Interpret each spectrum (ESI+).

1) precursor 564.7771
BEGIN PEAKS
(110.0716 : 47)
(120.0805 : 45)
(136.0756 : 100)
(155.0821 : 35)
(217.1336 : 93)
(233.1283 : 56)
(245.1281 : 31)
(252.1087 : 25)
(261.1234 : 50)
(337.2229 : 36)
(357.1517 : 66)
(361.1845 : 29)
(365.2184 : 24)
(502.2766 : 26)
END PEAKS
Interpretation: Small ions: 136.0756 C8H10NO+, 120.0805 C8H10N+, 110.0716 C5H8N3+. Retention 3.8 min.

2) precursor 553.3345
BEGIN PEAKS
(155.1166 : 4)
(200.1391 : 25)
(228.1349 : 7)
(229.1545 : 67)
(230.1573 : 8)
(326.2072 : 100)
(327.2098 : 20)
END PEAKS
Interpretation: Tentatively CCC(C)C(NC(=O)C(N)CC(N)=O)C(=O)N1CCCC1C(=O)N1CCCC1C(=O)NC(CC(C)C)C(=O)O or a related isomer (C26H44N6O7, [M+H]+). Class: Polypeptides. Retention 3.9 min.
Chance of each structure for C26H44N6O7 [M+H]+: CCC(C)C(NC(=O)C(N)CC(N)=O)C(=O)N1CCCC1C(=O)N1CCCC1C(=O)NC(CC(C)C)C(=O)O, p=0.30 | CCC(C)C(NC(=O)C1CCCN1C(=O)C1CCCN1C(=O)C(NC(=O)C(N)CC(N)=O)C(C)CC)C(=O)O (in silico), p=0.10 | none of these, p=0.60
Fragment ions: 326.2072 = C16H28N3O4+ | 229.1545 = C11H21N2O3+ | 228.1349 = C10H18N3O3+ | 200.1391 = C9H18N3O2+

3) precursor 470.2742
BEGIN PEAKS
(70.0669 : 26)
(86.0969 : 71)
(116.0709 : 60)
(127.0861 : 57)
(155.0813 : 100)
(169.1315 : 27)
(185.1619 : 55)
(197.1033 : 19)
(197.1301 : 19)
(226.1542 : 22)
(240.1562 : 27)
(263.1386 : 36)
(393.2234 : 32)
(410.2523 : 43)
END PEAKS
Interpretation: Mass differences fit C2H4O2 to 410.2523. Small ions: 155.0813 C7H11N2O2+, 116.0709 C5H10NO2+, 86.0969 C5H12N+. Retention 4.0 min.

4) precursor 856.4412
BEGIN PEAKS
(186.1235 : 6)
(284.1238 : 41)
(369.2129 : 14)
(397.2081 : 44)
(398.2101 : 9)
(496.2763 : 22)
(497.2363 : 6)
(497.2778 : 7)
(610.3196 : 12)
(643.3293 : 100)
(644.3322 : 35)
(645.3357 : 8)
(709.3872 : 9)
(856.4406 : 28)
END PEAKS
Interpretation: Ion C37H62N9O14+, likely [M+H]+ of C37H61N9O14; structure open. Class: Carboxylic acids and derivatives. Retention 3.5 min.
Chance of each structure for C37H61N9O14 [M+H]+: CCC(C)C(NC(=O)C(CCC(=O)O)NC(=O)CNC(=O)C1CCCN1C(=O)C(NC(=O)C(N)CC(N)=O)C(C)C)C(=O)NC(C(=O)NC(CCC(=O)O)C(=O)O)C(C)C (in silico), p=0.07 | CC(C)CC(NC(=O)C(CCC(=O)O)NC(=O)CNC(=O)C1CCCN1C(=O)C(NC(=O)C(N)CC(N)=O)C(C)C)C(=O)NC(C(=O)NC(CCC(=O)O)C(=O)O)C(C)C (in silico), p=0.04 | none of these, p=0.89
Fragment ions: 856.4406 = C37H62N9O14+ (precursor) | 643.3293 = C28H47N6O11+ | 284.1238 = C12H18N3O5+ | 186.1235 = C8H16N3O2+

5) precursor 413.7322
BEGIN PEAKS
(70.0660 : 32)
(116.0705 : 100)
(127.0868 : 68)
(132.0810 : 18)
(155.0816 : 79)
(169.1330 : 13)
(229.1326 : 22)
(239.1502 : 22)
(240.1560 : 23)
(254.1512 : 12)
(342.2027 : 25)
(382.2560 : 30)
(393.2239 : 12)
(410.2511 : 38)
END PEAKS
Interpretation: Small ions: 155.0816 C7H11N2O2+, 132.0810 C9H10N+, 127.0868 C6H11N2O+, 116.0705 C5H10NO2+. Retention 3.6 min.

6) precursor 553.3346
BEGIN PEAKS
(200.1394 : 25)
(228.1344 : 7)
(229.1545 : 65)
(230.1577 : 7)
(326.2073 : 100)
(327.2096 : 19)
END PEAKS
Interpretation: Tentatively CCC(C)C(NC(=O)C(N)CC(N)=O)C(=O)N1CCCC1C(=O)N1CCCC1C(=O)NC(CC(C)C)C(=O)O or a related isomer (C26H44N6O7, [M+H]+). Class: Polypeptides. Retention 3.9 min.
Chance of each structure for C26H44N6O7 [M+H]+: CCC(C)C(NC(=O)C(N)CC(N)=O)C(=O)N1CCCC1C(=O)N1CCCC1C(=O)NC(CC(C)C)C(=O)O, p=0.30 | CCC(C)C(NC(=O)C1CCCN1C(=O)C1CCCN1C(=O)C(NC(=O)C(N)CC(N)=O)C(C)CC)C(=O)O (in silico), p=0.10 | none of these, p=0.60
Fragment ions: 326.2073 = C16H28N3O4+ | 229.1545 = C11H21N2O3+ | 228.1344 = C10H18N3O3+ | 200.1394 = C9H18N3O2+

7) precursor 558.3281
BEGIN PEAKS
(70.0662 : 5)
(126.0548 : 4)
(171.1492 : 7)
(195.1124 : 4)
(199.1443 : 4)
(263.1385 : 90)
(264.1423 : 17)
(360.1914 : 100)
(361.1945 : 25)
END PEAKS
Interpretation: Likely CC(C)C(N)C(=O)NC(C(=O)N1CCCC1C(=O)N1CCCC1C(=O)NC(Cc1ccccc1)C(=O)O)C(C)C or a close isomer (C29H43N5O6, [M+H]+). Class: Polypeptides. Retention 4.0 min.
Chance of each structure for C29H43N5O6 [M+H]+: CC(C)C(N)C(=O)NC(C(=O)N1CCCC1C(=O)N1CCCC1C(=O)NC(Cc1ccccc1)C(=O)O)C(C)C, p=0.79 | none of these, p=0.21
Fragment ions: 360.1914 = C19H26N3O4+ | 263.1385 = C14H19N2O3+ | 199.1443 = C10H19N2O2+ | 195.1124 = C10H15N2O2+ | 171.1492 = C9H19N2O+ | 126.0548 = C6H8NO2+

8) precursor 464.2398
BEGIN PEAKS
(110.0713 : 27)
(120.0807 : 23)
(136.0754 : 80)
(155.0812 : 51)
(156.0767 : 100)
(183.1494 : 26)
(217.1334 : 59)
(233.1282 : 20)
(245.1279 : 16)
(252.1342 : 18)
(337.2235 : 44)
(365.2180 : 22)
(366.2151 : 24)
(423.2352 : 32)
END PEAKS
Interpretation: Small ions: 156.0767 C6H10N3O2+, 155.0812 C7H11N2O2+, 136.0754 C8H10NO+, 120.0807 C8H10N+, 110.0713 C5H8N3+. Retention 3.9 min.

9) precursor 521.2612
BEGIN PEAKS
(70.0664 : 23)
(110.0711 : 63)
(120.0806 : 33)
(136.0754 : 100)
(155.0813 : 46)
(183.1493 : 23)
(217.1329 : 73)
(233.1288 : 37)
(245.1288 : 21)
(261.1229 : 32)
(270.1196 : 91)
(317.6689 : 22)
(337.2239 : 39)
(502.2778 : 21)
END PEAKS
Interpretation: Small ions: 155.0813 C7H11N2O2+, 136.0754 C8H10NO+, 120.0806 C8H10N+, 110.0711 C5H8N3+. Retention 3.8 min.

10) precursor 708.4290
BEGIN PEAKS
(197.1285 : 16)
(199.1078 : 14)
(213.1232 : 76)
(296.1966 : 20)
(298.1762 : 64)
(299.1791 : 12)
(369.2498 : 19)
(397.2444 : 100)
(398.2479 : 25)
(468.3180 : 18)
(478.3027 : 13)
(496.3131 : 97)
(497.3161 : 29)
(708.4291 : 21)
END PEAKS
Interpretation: Likely CC(C)C(NC(=O)C(NC(=O)C1CCCN1C(=O)C(N)C(C)O)C(C)C)C(=O)NC(C(=O)N1CCCC1C(=O)N1CCCC1C(=O)O)C(C)C or a close isomer (C34H57N7O9, [M+H]+). Class: Polypeptides. Retention 3.7 min.
Chance of each structure for C34H57N7O9 [M+H]+: CC(C)C(NC(=O)C(NC(=O)C1CCCN1C(=O)C(N)C(C)O)C(C)C)C(=O)NC(C(=O)N1CCCC1C(=O)N1CCCC1C(=O)O)C(C)C, p=0.79 | none of these, p=0.21
Fragment ions: 708.4291 = C34H58N7O9+ (precursor) | 496.3131 = C24H42N5O6+ | 369.2498 = C18H33N4O4+ | 298.1762 = C14H24N3O4+ | 296.1966 = C15H26N3O3+ | 213.1232 = C10H17N2O3+ | 199.1078 = C9H15N2O3+ | 197.1285 = C10H17N2O2+

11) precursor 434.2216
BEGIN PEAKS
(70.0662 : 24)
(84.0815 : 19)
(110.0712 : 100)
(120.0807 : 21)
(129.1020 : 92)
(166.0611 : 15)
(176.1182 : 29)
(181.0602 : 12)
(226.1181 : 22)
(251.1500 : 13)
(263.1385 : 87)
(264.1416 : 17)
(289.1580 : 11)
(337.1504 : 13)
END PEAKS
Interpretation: Ranked ion formulas (unconfirmed): C21H32N5O3S+ (83% of fragment height). Small ions: 129.1020 C6H13N2O+, 120.0807 C8H10N+, 110.0712 C5H8N3+. Retention 3.6 min.

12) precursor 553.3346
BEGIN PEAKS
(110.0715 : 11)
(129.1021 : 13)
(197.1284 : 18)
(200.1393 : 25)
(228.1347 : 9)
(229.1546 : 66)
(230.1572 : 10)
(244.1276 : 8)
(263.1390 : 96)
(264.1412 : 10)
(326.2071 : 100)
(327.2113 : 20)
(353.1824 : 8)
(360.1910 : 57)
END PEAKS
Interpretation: Tentatively CCC(C)C(NC(=O)C(N)CC(N)=O)C(=O)N1CCCC1C(=O)N1CCCC1C(=O)NC(CC(C)C)C(=O)O or a related isomer (C26H44N6O7, [M+H]+). Class: Polypeptides. Retention 4.0 min.
Chance of each structure for C26H44N6O7 [M+H]+: CCC(C)C(NC(=O)C(N)CC(N)=O)C(=O)N1CCCC1C(=O)N1CCCC1C(=O)NC(CC(C)C)C(=O)O, p=0.36 | CCC(C)C(NC(=O)C1CCCN1C(=O)C1CCCN1C(=O)C(NC(=O)C(N)CC(N)=O)C(C)CC)C(=O)O (in silico), p=0.05 | CC(C)CC(NC(=O)C1CCCN1C(=O)C1CCCN1C(=O)C(NC(=O)C(N)CCC(N)=O)C(C)C)C(=O)O (in silico), p=0.03 | none of these, p=0.56
Fragment ions: 360.1910 = C19H26N3O4+ | 353.1824 = C16H25N4O5+ | 326.2071 = C16H28N3O4+ | 263.1390 = C14H19N2O3+ | 229.1546 = C11H21N2O3+ | 228.1347 = C10H18N3O3+ | 200.1393 = C9H18N3O2+ | 197.1284 = C10H17N2O2+ | 129.1021 = C6H13N2O+ | 110.0715 = C5H8N3+

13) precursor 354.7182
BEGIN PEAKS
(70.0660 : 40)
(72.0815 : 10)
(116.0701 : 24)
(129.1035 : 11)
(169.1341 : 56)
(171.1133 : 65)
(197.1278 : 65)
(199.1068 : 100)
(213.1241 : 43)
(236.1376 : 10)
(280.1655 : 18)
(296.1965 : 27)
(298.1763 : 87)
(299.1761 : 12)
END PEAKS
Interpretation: Small ions: 116.0701 C5H10NO2+. Retention 3.7 min.

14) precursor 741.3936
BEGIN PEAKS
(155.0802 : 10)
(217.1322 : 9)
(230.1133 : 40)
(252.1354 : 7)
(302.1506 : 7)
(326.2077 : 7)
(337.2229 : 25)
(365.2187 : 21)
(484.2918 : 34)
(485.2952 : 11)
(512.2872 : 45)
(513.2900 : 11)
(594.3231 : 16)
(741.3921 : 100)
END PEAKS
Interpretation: Ion C36H53N8O9+, likely [M+H]+ of C36H52N8O9; structure open. Retention 3.9 min.
Chance of each structure for C36H52N8O9 [M+H]+: CCC(C)C(NC(=O)C1CCCN1C(=O)CNC(=O)C1CCCN1C(=O)C(N)Cc1ccccc1)C(=O)N1CCCC1C(=O)NC(CC(N)=O)C(=O)O, p=0.47 | none of these, p=0.53
Fragment ions: 741.3921 = C36H53N8O9+ (precursor) | 594.3231 = C27H44N7O8+ | 302.1506 = C16H20N3O3+ | 252.1354 = C14H20O4+• | 230.1133 = C9H16N3O4+ | 217.1322 = C11H15N5+• | 155.0802 = C5H9N5O+•

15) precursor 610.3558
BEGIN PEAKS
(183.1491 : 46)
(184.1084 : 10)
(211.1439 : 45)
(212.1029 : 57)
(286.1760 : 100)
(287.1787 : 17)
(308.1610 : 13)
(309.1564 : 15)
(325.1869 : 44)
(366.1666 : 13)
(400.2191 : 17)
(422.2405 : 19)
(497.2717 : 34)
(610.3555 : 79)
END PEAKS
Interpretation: Tentatively CCC(C)C(N)C(=O)N1CCCC1C(=O)NC(CC(N)=O)C(=O)N1CCCC1C(=O)NC(C(=O)NCC(=O)O)C(C)CC or a related isomer (C28H47N7O8, [M+H]+). Retention 3.6 min.
Fragment ions: 610.3555 = C28H48N7O8+ (precursor) | 497.2717 = C22H37N6O7+ | 422.2405 = C20H32N5O5+ | 400.2191 = C17H30N5O6+ | 366.1666 = C17H24N3O6+ | 309.1564 = C14H21N4O4+ | 286.1760 = C13H24N3O4+ | 212.1029 = C9H14N3O3+ | 211.1439 = C11H19N2O2+ | 184.1084 = C8H14N3O2+ | 183.1491 = C10H19N2O+

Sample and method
Source given for the study: food metagenome
MS platform: maXis
Sample: extract: ethanol-water (19:1); material: Cheese_cow_hard; setting: solid material, frozen; method: C18 reverse phase UHPLC, ESI positive, Bruker maXis impact HD
Dataset: GFOP - Food - Beverage - Data set 1
Keywords: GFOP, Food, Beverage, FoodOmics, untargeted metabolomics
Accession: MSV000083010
